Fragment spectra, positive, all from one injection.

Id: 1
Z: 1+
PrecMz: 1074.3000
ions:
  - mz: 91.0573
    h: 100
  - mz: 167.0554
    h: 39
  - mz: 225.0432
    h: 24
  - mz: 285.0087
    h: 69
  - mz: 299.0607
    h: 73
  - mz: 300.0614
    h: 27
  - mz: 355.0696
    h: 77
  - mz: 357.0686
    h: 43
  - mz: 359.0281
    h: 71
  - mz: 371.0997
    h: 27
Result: Likely siloxane background ion. tR 390 s.

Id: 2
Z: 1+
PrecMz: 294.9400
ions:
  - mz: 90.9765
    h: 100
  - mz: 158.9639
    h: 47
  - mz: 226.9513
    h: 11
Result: Likely inorganic or metal-containing ion. tR 397 s.

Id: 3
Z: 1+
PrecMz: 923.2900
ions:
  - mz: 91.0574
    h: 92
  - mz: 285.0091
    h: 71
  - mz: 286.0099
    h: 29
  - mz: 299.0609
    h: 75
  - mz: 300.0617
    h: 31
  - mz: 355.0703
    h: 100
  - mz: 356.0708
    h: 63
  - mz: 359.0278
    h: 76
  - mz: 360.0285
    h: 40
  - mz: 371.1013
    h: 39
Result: Likely siloxane background ion. tR 400 s.

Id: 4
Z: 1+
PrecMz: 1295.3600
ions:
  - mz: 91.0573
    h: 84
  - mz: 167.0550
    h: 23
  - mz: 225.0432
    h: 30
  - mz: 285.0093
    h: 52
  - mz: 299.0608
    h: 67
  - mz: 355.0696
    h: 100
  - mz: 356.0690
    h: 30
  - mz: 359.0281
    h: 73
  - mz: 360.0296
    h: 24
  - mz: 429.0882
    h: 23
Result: Likely siloxane background ion. tR 416 s.

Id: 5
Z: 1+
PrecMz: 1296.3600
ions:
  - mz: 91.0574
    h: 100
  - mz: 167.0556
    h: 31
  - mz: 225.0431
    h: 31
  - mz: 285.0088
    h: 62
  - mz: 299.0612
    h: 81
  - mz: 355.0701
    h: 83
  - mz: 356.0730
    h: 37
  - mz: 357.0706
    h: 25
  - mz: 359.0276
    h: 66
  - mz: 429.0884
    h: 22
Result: Likely siloxane background ion. tR 421 s.

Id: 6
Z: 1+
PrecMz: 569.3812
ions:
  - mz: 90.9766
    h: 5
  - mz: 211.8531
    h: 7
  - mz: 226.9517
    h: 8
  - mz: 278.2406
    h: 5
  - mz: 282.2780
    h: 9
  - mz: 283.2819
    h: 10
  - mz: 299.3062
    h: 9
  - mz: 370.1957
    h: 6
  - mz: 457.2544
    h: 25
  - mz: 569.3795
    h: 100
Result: Ion formula C33H54NaO6+; adduct and structure open. This ion alone may not settle the call. tR 424 s.

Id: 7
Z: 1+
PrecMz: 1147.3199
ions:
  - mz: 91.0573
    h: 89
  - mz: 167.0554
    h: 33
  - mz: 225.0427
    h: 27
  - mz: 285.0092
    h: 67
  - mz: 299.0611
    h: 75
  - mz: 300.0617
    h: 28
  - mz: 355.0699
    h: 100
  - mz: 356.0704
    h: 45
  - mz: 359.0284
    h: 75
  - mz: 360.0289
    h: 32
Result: Likely siloxane background ion. tR 432 s.

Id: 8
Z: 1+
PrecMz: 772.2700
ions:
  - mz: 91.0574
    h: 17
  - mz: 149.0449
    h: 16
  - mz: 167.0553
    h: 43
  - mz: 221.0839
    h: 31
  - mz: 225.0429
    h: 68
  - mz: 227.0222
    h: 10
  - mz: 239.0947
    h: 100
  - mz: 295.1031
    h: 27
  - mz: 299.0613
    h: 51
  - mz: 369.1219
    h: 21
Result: Likely siloxane background ion. tR 445 s.

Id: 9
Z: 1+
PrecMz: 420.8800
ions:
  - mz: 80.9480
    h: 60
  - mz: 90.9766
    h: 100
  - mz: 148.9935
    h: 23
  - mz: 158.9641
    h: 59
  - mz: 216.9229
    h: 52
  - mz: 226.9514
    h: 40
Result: Likely inorganic or metal-containing ion. tR 463 s.

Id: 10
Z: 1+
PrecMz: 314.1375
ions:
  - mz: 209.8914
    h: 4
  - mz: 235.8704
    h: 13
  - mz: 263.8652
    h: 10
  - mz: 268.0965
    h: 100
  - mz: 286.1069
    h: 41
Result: [M+H]+ of C18H19NO4; best candidate, uncertain: Coumarin 314, CCOC(=O)c1cc2cc3c4c(c2oc1=O)CCCN4CCC3. Class: Coumarins and derivatives. tR 473 s.
Peaks: 268.0965 = C16H14NO3+ (loss of C2H6O) | 286.1069 = C16H16NO4+ (loss of C2H4)
Ranked candidates for C18H19NO4 [M+H]+: Coumarin 314, CCOC(=O)c1cc2cc3c4c(c2oc1=O)CCCN4CCC3 0.65 | none of these 0.35

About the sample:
Instrument: Q Exactive
Sample: run type: pooled QC
Title: Fungal Siderophores
Tags: Wine, Fungus, Siderophore
